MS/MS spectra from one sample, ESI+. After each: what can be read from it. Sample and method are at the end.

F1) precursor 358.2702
* 86.0965  100 C5H12N+
* 199.1804  59 C11H23N2O+
* 227.1754  23 C12H23N2O2+
* 245.1859  9 C12H25N2O3+
* 132.1018  3
What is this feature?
C18H36N3O4+; most likely C18H35N3O4 as [M+H]+. No structure assigned. Estimated probability 0.99. Elutes at 165 s.
Ranked candidates for C18H35N3O4 [M+H]+: Leu-leu-leu, CC(C)CC(N)C(=O)NC(CC(C)C)C(=O)NC(CC(C)C)C(=O)O (0.15); Ile-Ile-Ile, CCC(C)C(N)C(=O)NC(C(=O)NC(C(=O)O)C(C)CC)C(C)CC (0.04); other (0.81)

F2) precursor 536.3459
* 213.1235  100 C10H17N2O3+
* 326.2073  37 C16H28N3O4+
* 86.0965  31 C5H12N+
* 211.1443  31 C11H19N2O2+
* 183.1493  27 C10H19N2O+
* 229.1549  22 C11H21N2O3+
* 536.3450  20 C27H46N5O6+ precursor
* 116.0706  15 C5H10NO2+
* 423.2599  12 C21H35N4O5+
* 126.0548  10 C6H8NO2+
* 98.0600  9 C5H8NO+
* 195.1130  6 C10H15N2O2+
* 110.0713  6 C5H8N3+
* 308.1960  6 C16H26N3O3+
* 421.2785  3
* 120.0809  3
* 306.2171  3
* 324.2260  3
Annotation?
C27H46N5O6+; most likely C27H45N5O6 as [M+H]+. No structure assigned. A better scan would help confirm this. Estimated probability 0.77. Elutes at 167 s.

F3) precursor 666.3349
* 263.1389  100 C14H19N2O3+
* 86.0965  22 C5H12N+
* 116.0706  17 C5H10NO2+
* 244.1292  15 C10H18N3O4+
* 340.1866  14 C16H26N3O5+
* 128.1070  13 C7H14NO+
* 241.1911  11 C13H25N2O2+
* 284.1600  10 C13H22N3O4+
* 256.1654  10 C12H22N3O3+
* 212.1281  10 C11H18NO3+
* 214.1552  10 C10H20N3O2+
* 368.1817  9 C17H26N3O6+
* 197.1284  9 C10H17N2O2+
* 269.1858  8 C14H25N2O3+
* 126.0550  8 C6H8NO2+
* 277.1905  7 C16H25N2O2+
* 325.2129  7 C17H29N2O4+
* 129.0658  6 C5H9N2O2+
Identity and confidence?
C31H48N5O11+; most likely C31H47N5O11 as [M+H]+. No structure assigned. Estimated probability 0.77. Elutes at 168 s.

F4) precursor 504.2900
* 263.1388  100 C14H19N2O3+
* 86.0965  82 C5H12N+
* 128.1070  65 C7H14NO+
* 116.0706  56 C5H10NO2+
* 241.1911  55 C13H25N2O2+
* 269.1857  38 C14H25N2O3+
* 212.1281  17 C11H18NO3+
* 325.2118  16 C17H29N2O4+
* 230.1388  14 C11H20NO4+
* 199.1807  11 C11H23N2O+
* 277.1906  9 C16H25N2O2+
* 248.1490  9 C11H22NO5+
* 305.1856  8
* 177.0545  7 C10H9O3+
* 229.1549  7 C11H21N2O3+
* 227.1755  7 C12H23N2O2+
* 384.2500  5 C19H34N3O5+
* 147.0763  5 C5H11N2O3+
Annotation?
C23H42N3O9+; most likely C23H41N3O9 as [M+H]+. No structure assigned. Estimated probability 0.79. Elutes at 169 s.

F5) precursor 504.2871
* 263.1388  100 C14H19N2O3+
* 86.0965  82 C5H12N+
* 128.1069  71 C7H14NO+
* 241.1910  59 C13H25N2O2+
* 116.0706  44 C5H10NO2+
* 269.1855  44 C14H25N2O3+
* 212.1281  21 C11H18NO3+
* 325.2121  17 C17H29N2O4+
* 230.1385  15 C11H20NO4+
* 248.1491  11 C11H22NO5+
* 199.1804  11 C11H23N2O+
* 277.1907  7 C16H25N2O2+
* 227.1755  6 C12H23N2O2+
* 305.1851  6
* 213.1955  5 C12H25N2O+
* 384.2496  5 C19H34N3O5+
* 177.0546  4 C10H9O3+
* 229.1541  4
Which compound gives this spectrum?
C23H42N3O9+; most likely C23H41N3O9 as [M+H]+. No structure assigned. Estimated probability 0.79. Elutes at 170 s.

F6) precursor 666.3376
* 86.0965  100 C5H12N+
* 116.0707  79 C5H10NO2+
* 241.1909  71 C13H25N2O2+
* 128.1070  70 C7H14NO+
* 269.1856  61 C14H25N2O3+
* 263.1392  47 C14H19N2O3+
* 212.1282  45 C11H18NO3+
* 325.2135  40 C17H29N2O4+
* 277.1906  37 C16H25N2O2+
* 305.1855  25 C17H25N2O3+
* 244.1288  21 C10H18N3O4+
* 164.1070  17 C10H14NO+
* 420.2499  17 C22H34N3O5+
* 199.1815  14 C11H23N2O+
* 229.1550  14 C11H21N2O3+
* 230.1379  13 C11H20NO4+
* 183.1493  13 C10H19N2O+
* 384.2500  12 C19H34N3O5+
What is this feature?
C31H48N5O11+; most likely C31H47N5O11 as [M+H]+. No structure assigned. A better scan would help confirm this. Estimated probability 0.72. Elutes at 170 s.

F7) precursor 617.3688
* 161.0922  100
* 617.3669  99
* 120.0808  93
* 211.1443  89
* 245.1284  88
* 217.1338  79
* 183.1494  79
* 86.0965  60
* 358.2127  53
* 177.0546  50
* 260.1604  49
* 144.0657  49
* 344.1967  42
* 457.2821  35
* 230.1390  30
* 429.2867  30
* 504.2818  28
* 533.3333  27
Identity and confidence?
Fragments with one fitting formula: 144.0657 C6H10NO3+, 120.0808 C8H10N+, 86.0965 C5H12N+. Possible markers: 120.0808 (phenylalanine immonium), 86.0965 (leucine or isoleucine immonium). Elutes at 170 s.

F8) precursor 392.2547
* 86.0965  100 C5H12N+
* 199.1804  53 C11H23N2O+
* 227.1754  13 C12H23N2O2+
* 120.0808  10 C8H10N+
* 279.1697  5 C15H23N2O3+
* 233.1649  4
* 166.0864  4
* 135.1167  2
* 261.1236  1
What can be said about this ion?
Tentatively Leu-Leu-Phe, CC(C)CC(N)C(=O)NC(CC(C)C)C(=O)NC(Cc1ccccc1)C(=O)O or a related isomer (C21H33N3O4, [M+H]+). Class: Polypeptides. Estimated probability 0.52. Elutes at 171 s.
Ranked candidates for C21H33N3O4 [M+H]+: Leu-Leu-Phe, CC(C)CC(N)C(=O)NC(CC(C)C)C(=O)NC(Cc1ccccc1)C(=O)O (0.21); Ile-Leu-Phe, CCC(C)C(N)C(=O)NC(CC(C)C)C(=O)NC(Cc1ccccc1)C(=O)O (0.05); Leu-Ile-Phe, CCC(C)C(NC(=O)C(N)CC(C)C)C(=O)NC(Cc1ccccc1)C(=O)O (0.05); Ile-Ile-Phe, CCC(C)C(N)C(=O)NC(C(=O)NC(Cc1ccccc1)C(=O)O)C(C)CC (0.04); other (0.65)

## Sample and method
Species: Zea mays, Bacillus subtilis
Instrument: Q-Exactive
Study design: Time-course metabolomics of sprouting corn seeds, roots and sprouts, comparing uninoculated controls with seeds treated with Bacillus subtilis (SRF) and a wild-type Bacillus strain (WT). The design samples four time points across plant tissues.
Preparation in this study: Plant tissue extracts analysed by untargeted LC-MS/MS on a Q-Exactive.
Run details: time: time point T2; material: seed
Project: Corn Time Laps II
